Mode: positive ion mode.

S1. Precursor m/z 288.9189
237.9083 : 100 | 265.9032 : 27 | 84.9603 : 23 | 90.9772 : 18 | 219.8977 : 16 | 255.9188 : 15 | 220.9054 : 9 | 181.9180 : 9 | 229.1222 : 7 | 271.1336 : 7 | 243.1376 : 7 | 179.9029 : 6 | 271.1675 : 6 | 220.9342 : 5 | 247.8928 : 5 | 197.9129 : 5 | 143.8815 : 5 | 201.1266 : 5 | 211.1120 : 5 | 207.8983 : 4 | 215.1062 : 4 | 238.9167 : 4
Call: Reads as inorganic or metal-containing ion. Confidence 0.80. RT 13.5 min.

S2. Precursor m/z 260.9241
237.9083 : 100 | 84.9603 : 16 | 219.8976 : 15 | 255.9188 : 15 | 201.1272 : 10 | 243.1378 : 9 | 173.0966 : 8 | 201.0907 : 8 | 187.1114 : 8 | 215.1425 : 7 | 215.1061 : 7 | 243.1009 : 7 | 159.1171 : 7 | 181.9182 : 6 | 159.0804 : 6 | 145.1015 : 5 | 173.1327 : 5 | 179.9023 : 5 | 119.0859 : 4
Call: Reads as inorganic or metal-containing ion. This scan alone may not settle the call. Confidence 0.78. RT 13.6 min.

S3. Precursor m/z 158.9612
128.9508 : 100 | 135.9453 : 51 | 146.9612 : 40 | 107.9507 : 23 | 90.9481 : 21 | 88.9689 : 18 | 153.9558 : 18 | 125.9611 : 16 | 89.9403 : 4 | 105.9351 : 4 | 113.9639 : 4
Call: Reads as inorganic or metal-containing ion. Confidence 0.80. RT 13.6 min.

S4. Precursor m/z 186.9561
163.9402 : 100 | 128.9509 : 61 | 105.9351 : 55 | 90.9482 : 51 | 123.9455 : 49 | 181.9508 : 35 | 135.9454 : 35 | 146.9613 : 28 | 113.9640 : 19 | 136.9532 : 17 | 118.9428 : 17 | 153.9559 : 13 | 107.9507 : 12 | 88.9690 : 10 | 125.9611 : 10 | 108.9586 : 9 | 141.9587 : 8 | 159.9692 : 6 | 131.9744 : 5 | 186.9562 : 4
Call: Reads as inorganic or metal-containing ion. Confidence 0.80. RT 13.6 min.

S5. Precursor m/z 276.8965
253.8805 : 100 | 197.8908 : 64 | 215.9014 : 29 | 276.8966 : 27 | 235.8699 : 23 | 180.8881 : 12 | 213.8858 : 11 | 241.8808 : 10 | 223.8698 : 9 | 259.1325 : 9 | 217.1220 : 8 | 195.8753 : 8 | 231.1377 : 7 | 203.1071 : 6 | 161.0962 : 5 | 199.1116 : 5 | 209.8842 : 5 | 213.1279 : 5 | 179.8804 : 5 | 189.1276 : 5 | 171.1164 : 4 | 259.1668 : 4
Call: Reads as inorganic or metal-containing ion. Confidence 0.80. RT 13.6 min.

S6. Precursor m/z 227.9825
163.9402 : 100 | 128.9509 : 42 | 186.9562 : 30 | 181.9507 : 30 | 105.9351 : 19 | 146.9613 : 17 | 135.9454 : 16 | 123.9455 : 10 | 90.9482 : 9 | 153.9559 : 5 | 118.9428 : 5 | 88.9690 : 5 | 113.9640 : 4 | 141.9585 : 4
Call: Reads as inorganic or metal-containing ion. Confidence 0.80. RT 13.6 min.

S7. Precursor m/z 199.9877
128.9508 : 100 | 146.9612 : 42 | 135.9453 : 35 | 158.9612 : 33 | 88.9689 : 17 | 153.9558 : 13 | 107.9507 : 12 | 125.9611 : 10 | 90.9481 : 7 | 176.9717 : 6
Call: Reads as inorganic or metal-containing ion. Confidence 0.80. RT 13.6 min.

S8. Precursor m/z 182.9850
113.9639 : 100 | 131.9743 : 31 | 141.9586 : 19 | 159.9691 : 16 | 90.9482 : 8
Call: Reads as inorganic or metal-containing ion. Confidence 0.80. RT 13.6 min.

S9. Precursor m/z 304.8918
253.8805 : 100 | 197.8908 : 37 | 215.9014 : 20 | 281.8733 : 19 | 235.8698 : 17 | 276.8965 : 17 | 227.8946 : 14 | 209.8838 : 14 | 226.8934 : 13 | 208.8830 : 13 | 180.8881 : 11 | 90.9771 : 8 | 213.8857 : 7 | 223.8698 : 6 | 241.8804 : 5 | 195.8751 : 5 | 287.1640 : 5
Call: Reads as inorganic or metal-containing ion. Confidence 0.80. RT 13.6 min.

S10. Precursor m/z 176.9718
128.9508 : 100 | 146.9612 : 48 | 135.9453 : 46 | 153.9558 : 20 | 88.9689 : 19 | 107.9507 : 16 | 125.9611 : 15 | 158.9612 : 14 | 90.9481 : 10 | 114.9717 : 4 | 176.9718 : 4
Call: Reads as inorganic or metal-containing ion. Confidence 0.80. RT 13.6 min.

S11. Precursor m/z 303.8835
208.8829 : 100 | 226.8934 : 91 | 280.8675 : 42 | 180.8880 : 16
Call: Reads as inorganic or metal-containing ion. Confidence 0.80. RT 13.6 min.

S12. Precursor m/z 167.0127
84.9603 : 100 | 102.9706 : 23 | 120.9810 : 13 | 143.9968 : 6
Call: Reads as inorganic or metal-containing ion. Confidence 0.80. RT 13.6 min.

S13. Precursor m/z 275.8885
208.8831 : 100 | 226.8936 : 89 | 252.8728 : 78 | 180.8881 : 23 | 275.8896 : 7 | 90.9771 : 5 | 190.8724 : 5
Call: Reads as inorganic or metal-containing ion. Confidence 0.80. RT 13.6 min.

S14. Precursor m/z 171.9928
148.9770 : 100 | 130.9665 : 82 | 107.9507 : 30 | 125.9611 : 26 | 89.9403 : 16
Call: Reads as inorganic or metal-containing ion. Confidence 0.80. RT 13.6 min.

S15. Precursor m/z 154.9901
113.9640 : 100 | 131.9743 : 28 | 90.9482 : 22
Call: Probably not a sample metabolite as such: iron adduct ion, FeC4H7N2O+. Confidence 0.92. RT 13.6 min.

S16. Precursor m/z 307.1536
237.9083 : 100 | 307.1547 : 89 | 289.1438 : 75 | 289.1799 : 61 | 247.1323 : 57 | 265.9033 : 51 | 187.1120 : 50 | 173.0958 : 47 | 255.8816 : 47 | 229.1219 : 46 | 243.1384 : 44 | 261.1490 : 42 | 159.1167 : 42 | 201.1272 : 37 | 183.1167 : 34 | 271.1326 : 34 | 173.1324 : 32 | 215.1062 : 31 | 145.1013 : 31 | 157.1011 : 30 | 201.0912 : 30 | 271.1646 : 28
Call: Ion C17H23O5+, likely [M+H]+ of C17H22O5; structure open. Confidence 0.84. RT 13.6 min.
Structure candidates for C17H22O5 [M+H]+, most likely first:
- Tenulin, CC1CC2OC(=O)C3(C)C2C(OC3(C)O)C2(C)C(=O)C=CC12 39%
- none of these 61%
Peak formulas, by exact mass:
- 307.1547 C17H23O5+ precursor
- 289.1438 C17H21O4+ (loss of H2O)
- 271.1326 C17H19O3+ (loss of 2 H2O)
- 261.1490 C16H21O3+ (loss of CH2O2)
- 247.1323 C15H19O3+ (loss of C2H4O2)
- 243.1384 C16H19O2+ (loss of CH2O2 + H2O)
- 229.1219 C15H17O2+ (loss of C2H6O3)
- 215.1062 C14H15O2+ (loss of C3H8O3)
- 201.1272 C14H17O+
- 201.0912 C13H13O2+
- 183.1167 C14H15+
- 173.1324 C13H17+

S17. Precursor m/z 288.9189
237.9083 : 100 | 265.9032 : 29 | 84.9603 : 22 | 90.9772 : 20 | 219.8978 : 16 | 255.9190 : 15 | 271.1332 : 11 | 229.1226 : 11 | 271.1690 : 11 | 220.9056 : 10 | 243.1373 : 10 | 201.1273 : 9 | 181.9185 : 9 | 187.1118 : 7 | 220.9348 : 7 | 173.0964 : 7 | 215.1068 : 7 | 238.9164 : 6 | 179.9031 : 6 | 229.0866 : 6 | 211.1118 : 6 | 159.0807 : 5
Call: Reads as inorganic or metal-containing ion. This scan alone may not settle the call. Confidence 0.78. RT 13.7 min.

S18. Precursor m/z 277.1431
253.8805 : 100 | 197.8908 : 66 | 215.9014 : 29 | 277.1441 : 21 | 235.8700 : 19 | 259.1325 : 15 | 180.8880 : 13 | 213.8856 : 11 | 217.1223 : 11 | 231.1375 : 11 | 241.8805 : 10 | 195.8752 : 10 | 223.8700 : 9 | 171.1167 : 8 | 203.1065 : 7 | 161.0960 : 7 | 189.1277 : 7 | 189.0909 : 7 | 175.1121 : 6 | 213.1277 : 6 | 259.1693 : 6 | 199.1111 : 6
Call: Composition C16H21O4+; not identified further. This scan alone may not settle the call. Much of the strong signal is not assigned to this ion. RT 13.7 min.

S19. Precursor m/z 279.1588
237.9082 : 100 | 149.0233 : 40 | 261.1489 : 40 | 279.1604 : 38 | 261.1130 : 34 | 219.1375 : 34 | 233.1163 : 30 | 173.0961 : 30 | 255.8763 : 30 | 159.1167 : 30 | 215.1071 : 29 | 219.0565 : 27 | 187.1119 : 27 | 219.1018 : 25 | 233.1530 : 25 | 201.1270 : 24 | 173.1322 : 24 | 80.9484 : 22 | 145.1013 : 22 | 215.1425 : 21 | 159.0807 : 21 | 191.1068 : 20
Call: Ion C16H23O4+, likely [M+H]+ of C16H22O4; structure open. Confidence 0.83. RT 13.7 min.
Peak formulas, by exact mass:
- 279.1604 C16H23O4+ precursor
- 261.1489 C16H21O3+ (loss of H2O)
- 233.1530 C15H21O2+ (loss of CH2O2)
- 219.1375 C14H19O2+ (loss of C2H4O2)
- 219.1018 C13H15O3+ (loss of C3H8O)
- 215.1425 C15H19O+ (loss of CH2O2 + H2O)
- 215.1071 C14H15O2+ (loss of C2H8O2)
- 201.1270 C14H17O+ (loss of C2H6O3)
- 191.1068 C12H15O2+ (loss of C4H8O2)
- 173.1322 C13H17+
- 159.0807 C11H11O+
- 149.0233 C8H5O3+

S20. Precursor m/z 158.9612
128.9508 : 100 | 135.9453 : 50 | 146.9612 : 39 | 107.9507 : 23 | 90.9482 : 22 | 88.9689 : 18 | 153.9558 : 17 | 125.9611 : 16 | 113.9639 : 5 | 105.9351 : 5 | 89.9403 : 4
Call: Reads as inorganic or metal-containing ion. Confidence 0.80. RT 13.7 min.

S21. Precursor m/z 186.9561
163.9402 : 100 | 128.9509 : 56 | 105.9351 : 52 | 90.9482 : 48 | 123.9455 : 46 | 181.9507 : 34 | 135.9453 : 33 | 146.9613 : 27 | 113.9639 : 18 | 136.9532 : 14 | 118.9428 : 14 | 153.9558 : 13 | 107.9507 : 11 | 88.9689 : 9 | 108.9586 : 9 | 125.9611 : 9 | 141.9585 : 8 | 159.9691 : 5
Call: Reads as inorganic or metal-containing ion. Confidence 0.80. RT 13.7 min.

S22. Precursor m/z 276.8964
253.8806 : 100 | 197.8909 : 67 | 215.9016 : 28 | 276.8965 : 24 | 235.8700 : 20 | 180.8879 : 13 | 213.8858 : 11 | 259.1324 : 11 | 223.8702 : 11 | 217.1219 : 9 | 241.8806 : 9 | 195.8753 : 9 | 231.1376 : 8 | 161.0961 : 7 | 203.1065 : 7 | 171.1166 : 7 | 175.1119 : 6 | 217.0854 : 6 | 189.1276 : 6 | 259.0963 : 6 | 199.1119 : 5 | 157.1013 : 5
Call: Reads as inorganic or metal-containing ion. Confidence 0.80. RT 13.7 min.

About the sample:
Source given for the study: environmental samples
Acquired on: Q Exactive
Preparation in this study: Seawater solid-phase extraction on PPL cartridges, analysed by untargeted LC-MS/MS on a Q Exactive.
Material: coastal sea water DOM
Extract: PPL solid-phase extraction
Study: Coastla Survey from Algoa Bay South Africa
Tags: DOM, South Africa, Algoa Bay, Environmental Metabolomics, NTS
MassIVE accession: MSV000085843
